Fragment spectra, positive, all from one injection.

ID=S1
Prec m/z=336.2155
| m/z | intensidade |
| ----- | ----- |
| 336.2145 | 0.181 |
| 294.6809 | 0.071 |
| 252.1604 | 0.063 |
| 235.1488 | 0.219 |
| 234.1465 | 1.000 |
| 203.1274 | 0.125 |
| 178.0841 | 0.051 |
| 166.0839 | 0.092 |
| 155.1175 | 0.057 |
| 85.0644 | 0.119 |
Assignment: C19H30NO4+; most likely C19H29NO4 as [M+H]+. No structure assigned. A better scan would help confirm this. (p = 0.87). Retention time: 8.3 min.
Peaks:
- 85.0644 = C5H9O+
- 166.0839 = C9H12NO2+ (loss of C10H18O2)
- 178.0841 = C10H12NO2+ (loss of C9H18O2)
- 203.1274 = C10H19O4+ (loss of C9H11N)
- 234.1465 = C14H20NO2+ (loss of C5H10O2)
- 336.2145 = C19H30NO4+ (precursor)

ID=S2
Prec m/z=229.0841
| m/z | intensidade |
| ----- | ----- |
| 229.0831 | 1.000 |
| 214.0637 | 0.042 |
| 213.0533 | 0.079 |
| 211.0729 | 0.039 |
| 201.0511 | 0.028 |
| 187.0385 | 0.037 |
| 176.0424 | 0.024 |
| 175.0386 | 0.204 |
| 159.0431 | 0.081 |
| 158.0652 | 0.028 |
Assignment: C14H13O3+; most likely C14H12O3 as [M+H]+. No structure assigned. A better scan would help confirm this. (p = 0.89). Retention time: 8.5 min.
Structure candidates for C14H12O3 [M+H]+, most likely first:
- Seselin, CC1(C)C=Cc2c(ccc3ccc(=O)oc23)O1: 0.17
- Xanthyletin, CC1(C)C=Cc2cc3ccc(=O)oc3cc2O1: 0.10
- not listed: 0.73
Peaks:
- 159.0431 = C10H7O2+ (loss of C4H6O)
- 175.0386 = C10H7O3+ (loss of C4H6)
- 187.0385 = C11H7O3+ (loss of C3H6)
- 201.0511 = C12H9O3+ (loss of C2H4)
- 211.0729 = C14H11O2+ (loss of H2O)
- 213.0533 = C13H9O3+ (loss of CH4)
- 229.0831 = C14H13O3+ (precursor)

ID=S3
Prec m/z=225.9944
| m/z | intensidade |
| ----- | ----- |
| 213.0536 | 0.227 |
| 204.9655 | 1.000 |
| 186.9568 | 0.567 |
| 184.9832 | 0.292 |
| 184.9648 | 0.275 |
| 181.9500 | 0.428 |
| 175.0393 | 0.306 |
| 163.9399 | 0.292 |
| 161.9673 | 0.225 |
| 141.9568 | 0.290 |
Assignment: Likely inorganic or metal-containing ion. (p = 0.80). Retention time: 14.9 min.

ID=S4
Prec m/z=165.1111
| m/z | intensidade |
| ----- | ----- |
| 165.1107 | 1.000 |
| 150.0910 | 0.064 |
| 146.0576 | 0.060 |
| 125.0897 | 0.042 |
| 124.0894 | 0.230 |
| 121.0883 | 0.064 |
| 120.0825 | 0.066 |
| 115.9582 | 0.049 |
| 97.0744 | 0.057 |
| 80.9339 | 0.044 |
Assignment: Unassigned. Retention time: 14.0 min.

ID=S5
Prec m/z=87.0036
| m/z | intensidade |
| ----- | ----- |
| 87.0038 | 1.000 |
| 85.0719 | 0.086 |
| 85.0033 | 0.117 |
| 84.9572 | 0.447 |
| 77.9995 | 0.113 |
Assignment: Likely inorganic or metal-containing ion. A better scan would help confirm this. (p = 0.78). Retention time: 15.0 min.

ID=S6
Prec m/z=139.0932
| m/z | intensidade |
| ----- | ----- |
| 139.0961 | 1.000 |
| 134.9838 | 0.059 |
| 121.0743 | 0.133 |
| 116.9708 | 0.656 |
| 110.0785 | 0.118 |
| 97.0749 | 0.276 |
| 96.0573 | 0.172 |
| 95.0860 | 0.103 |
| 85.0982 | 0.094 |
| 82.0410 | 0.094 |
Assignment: No confident match or formula. Retention time: 12.6 min.

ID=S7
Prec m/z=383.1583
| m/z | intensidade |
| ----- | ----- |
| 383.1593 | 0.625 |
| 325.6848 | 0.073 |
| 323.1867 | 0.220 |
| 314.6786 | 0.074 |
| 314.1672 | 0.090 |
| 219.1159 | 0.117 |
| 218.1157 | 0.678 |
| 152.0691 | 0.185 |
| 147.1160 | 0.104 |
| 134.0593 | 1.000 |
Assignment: Ion formula probably C21H23N2O5+. A better scan would help confirm this. (p = 0.79). Retention time: 7.3 min.
Peaks:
- 134.0593 = C8H8NO+
- 147.1160 = C11H15+
- 152.0691 = C8H10NO2+
- 218.1157 = C13H16NO2+ (loss of C8H7NO3)
- 219.1159 = C17H15+ (loss of C4H8N2O5)
- 383.1593 = C21H23N2O5+ (precursor)

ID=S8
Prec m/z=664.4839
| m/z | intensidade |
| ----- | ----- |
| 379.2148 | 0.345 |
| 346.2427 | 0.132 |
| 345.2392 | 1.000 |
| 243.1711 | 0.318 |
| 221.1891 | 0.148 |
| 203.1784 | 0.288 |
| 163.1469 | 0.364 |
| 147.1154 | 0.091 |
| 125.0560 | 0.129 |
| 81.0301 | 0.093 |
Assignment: By mass alone: 163.1469 C12H19+, 147.1154 C11H15+. Retention time: 8.0 min.

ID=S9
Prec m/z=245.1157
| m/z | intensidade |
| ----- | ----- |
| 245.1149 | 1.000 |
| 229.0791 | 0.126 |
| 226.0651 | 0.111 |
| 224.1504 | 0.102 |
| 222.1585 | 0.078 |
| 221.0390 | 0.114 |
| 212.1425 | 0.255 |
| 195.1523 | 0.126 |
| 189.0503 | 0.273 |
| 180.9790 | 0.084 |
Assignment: Composition C15H17O3+; not identified further. A better scan would help confirm this. Retention time: 9.6 min.

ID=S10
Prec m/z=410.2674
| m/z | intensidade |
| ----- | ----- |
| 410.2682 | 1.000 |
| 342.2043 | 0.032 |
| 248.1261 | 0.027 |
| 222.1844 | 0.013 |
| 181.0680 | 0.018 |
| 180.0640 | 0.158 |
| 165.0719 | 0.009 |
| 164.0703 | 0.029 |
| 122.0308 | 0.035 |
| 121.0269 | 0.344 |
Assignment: Ion formula probably C26H36NO3+. (p = 0.81). Retention time: 8.8 min.
Peaks:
- 121.0269 = C7H5O2+
- 164.0703 = C9H10NO2+
- 180.0640 = C9H10NO3+
- 248.1261 = C14H18NO3+ (loss of C12H18)
- 342.2043 = C21H28NO3+ (loss of C5H8)
- 410.2682 = C26H36NO3+ (precursor)

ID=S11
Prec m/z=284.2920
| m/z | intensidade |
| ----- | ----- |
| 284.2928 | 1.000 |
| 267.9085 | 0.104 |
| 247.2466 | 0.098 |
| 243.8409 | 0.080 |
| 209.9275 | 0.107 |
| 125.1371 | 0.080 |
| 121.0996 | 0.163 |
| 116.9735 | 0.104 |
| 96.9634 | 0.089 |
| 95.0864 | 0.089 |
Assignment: Ion formula probably C18H38NO+. A better scan would help confirm this. Retention time: 10.3 min.

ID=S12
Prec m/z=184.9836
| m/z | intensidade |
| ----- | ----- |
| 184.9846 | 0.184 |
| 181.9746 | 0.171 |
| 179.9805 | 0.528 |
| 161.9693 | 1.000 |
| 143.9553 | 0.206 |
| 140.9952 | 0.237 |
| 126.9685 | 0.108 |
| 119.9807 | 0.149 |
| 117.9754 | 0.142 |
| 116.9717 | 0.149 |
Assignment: Likely inorganic or metal-containing ion. A better scan would help confirm this. (p = 0.67). Retention time: 13.2 min.

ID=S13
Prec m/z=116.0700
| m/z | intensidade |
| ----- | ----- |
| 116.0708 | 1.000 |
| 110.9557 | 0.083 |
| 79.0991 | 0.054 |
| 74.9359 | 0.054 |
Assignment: Ion formula probably C5H10NO2+. Retention time: 14.3 min.

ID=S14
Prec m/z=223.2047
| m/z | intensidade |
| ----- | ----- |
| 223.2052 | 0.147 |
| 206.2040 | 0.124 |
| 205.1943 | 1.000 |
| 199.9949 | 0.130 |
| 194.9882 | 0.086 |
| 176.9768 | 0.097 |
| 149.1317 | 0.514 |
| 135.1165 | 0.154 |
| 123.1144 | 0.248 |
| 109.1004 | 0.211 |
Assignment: C15H27O+; most likely C15H26O as [M+H]+. No structure assigned. (p = 0.85). Retention time: 7.0 min.
Structure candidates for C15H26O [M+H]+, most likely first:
- gamma-Eudesmol, CC1=C2CC(C(C)(C)O)CCC2(C)CCC1: 0.12
- Eremoligenol, CC1CCC=C2CCC(C(C)(C)O)CC21C: 0.04
- CC1(C)CCCC2=C1CC(C(C)(C)O)CC2: 0.04
- not listed: 0.80
Peaks:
- 109.1004 = C8H13+ (loss of C7H14O)
- 123.1144 = C9H15+ (loss of C6H12O)
- 135.1165 = C10H15+ (loss of C5H12O)
- 149.1317 = C11H17+ (loss of C4H10O)
- 205.1943 = C15H25+ (loss of H2O)
- 223.2052 = C15H27O+ (precursor)

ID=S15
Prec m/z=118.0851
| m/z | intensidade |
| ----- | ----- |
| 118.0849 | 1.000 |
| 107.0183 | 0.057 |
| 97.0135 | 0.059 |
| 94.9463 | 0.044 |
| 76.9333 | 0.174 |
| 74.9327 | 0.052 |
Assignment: Ion formula probably C5H12NO2+. A better scan would help confirm this. Retention time: 11.4 min.

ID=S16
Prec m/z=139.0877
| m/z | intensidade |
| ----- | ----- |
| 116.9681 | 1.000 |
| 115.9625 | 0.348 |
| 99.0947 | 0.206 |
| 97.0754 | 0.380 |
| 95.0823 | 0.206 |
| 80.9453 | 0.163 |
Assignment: Ion formula probably C7H11N2O+. A better scan would help confirm this. Retention time: 12.8 min.

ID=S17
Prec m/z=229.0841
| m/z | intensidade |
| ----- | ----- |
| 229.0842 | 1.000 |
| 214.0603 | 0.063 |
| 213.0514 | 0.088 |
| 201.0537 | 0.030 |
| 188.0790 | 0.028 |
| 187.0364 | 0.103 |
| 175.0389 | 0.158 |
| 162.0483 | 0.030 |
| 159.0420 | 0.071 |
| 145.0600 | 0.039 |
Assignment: C14H13O3+; most likely C14H12O3 as [M+H]+. No structure assigned. A better scan would help confirm this. (p = 0.90). Retention time: 9.2 min.
Structure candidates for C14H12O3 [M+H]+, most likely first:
- Seselin, CC1(C)C=Cc2c(ccc3ccc(=O)oc23)O1: 0.17
- Xanthyletin, CC1(C)C=Cc2cc3ccc(=O)oc3cc2O1: 0.10
- not listed: 0.73
Peaks:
- 159.0420 = C10H7O2+ (loss of C4H6O)
- 175.0389 = C10H7O3+ (loss of C4H6)
- 187.0364 = C11H7O3+ (loss of C3H6)
- 201.0537 = C12H9O3+ (loss of C2H4)
- 213.0514 = C13H9O3+ (loss of CH4)
- 229.0842 = C14H13O3+ (precursor)

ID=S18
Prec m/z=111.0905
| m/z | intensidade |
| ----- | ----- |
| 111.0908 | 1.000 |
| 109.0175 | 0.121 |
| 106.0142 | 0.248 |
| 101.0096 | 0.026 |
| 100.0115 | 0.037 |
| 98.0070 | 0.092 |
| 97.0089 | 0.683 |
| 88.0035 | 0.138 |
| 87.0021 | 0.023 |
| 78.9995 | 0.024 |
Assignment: Ion formula probably C6H11N2+. A better scan would help confirm this. Retention time: 14.6 min.

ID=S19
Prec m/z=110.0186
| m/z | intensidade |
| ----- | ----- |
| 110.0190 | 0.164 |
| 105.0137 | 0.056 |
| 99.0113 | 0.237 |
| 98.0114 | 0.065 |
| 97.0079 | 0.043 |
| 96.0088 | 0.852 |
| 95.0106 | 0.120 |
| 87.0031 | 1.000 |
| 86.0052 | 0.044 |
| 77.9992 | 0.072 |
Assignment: Reads as magnesium adduct ion (MgC2H7O2Na+). (p = 0.81). Retention time: 14.8 min.

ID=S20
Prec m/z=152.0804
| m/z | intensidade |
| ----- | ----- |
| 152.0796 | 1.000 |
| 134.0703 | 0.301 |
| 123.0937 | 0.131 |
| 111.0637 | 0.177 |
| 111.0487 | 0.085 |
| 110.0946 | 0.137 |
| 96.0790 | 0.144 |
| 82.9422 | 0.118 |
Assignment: Ion formula probably C7H10N3O+. A better scan would help confirm this. Retention time: 14.4 min.

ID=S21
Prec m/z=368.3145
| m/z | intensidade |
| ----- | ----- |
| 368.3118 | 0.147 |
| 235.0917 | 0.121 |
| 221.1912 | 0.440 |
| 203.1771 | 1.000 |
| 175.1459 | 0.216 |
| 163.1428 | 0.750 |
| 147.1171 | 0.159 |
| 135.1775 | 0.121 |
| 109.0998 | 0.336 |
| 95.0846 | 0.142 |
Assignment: Composition C22H42NO3+; not identified further. A better scan would help confirm this. Much of the strong signal is not assigned to this ion. Retention time: 8.1 min.

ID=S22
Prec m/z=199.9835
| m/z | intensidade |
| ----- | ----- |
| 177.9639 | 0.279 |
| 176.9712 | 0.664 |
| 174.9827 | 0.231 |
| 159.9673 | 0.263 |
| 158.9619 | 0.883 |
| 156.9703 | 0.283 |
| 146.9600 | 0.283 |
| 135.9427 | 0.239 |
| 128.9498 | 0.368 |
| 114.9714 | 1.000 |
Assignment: Likely inorganic or metal-containing ion. A better scan would help confirm this. (p = 0.78). Retention time: 15.0 min.

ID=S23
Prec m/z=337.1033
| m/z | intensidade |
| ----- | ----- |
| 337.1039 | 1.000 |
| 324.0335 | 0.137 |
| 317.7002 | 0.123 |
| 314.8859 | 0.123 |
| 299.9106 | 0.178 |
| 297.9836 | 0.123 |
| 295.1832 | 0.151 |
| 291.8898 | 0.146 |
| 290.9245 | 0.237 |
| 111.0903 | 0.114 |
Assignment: Ion formula probably C18H18NaO5+. A better scan would help confirm this. Much of the strong signal is not assigned to this ion. Retention time: 8.5 min.

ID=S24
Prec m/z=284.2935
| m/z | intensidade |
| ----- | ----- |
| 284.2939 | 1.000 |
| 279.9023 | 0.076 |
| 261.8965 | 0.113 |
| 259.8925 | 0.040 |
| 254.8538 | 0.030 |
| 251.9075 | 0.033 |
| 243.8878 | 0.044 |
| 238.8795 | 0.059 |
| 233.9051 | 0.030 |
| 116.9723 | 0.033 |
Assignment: Ion formula probably C18H38NO+. A better scan would help confirm this. Retention time: 11.6 min.

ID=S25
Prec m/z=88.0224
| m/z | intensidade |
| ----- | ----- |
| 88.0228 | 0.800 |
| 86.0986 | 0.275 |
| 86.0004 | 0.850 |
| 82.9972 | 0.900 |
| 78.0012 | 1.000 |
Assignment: Ion formula probably C3H6NS+. A better scan would help confirm this. Retention time: 14.7 min.

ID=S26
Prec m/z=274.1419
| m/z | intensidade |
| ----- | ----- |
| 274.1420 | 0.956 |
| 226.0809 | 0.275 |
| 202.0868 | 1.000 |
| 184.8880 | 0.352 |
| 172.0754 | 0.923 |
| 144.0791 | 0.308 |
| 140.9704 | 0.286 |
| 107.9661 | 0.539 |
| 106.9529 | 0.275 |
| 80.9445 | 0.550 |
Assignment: Ion formula probably C16H20NO3+. A better scan would help confirm this. Retention time: 14.2 min.

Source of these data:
Sample origin: Citrus sinensis
Instrument: maXis 4G
Preparation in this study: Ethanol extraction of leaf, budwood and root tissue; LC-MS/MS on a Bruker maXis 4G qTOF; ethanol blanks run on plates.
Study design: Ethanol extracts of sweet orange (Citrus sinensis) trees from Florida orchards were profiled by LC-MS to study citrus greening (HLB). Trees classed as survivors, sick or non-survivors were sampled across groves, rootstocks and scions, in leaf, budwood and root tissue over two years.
Genotype: rootstock Sour Orange
Setting: orchard grove
Health: Survivor
Strain: Parson Brown scion
Material: Roots
Extract: ethanol
Disease rating: 2.5
Dataset: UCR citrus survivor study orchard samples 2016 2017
